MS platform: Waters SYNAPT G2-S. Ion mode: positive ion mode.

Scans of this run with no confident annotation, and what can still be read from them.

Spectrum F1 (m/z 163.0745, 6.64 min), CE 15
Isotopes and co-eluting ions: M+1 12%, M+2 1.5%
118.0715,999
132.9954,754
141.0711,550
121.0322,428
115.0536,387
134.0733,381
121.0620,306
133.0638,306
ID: The ion is C10H11O2+. This scan alone may not settle the call. Much of the strong signal is not assigned to this ion.

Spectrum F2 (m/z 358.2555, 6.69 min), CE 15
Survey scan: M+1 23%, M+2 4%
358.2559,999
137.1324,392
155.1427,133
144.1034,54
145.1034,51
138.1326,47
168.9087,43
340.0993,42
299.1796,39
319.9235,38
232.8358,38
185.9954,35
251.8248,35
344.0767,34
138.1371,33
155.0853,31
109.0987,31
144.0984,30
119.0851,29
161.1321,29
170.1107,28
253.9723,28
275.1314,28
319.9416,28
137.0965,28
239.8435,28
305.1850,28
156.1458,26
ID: Likely formula C19H35NO5 ([M+H]+, ion C19H36NO5+). This scan alone may not settle the call. (p = 0.74).
Fragment ions: 119.0851 C9H11+; 137.0965 C9H13O+; 137.1324 C10H17+; 144.1034 C7H14NO2+; 155.0853 C12H11+; 155.1427 C10H19O+; 161.1321 C12H17+; 358.2559 C19H36NO5+ (precursor)

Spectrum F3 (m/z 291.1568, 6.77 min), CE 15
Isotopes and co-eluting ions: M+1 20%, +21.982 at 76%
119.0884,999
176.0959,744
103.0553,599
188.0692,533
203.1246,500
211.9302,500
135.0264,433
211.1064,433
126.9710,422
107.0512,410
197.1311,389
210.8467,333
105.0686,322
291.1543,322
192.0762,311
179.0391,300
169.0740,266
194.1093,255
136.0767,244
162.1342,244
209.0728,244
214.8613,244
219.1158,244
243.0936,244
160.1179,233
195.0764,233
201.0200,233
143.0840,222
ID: Ion formula probably C17H23O4+. The call may need more than this one scan. Much of the strong signal is not assigned to this ion.
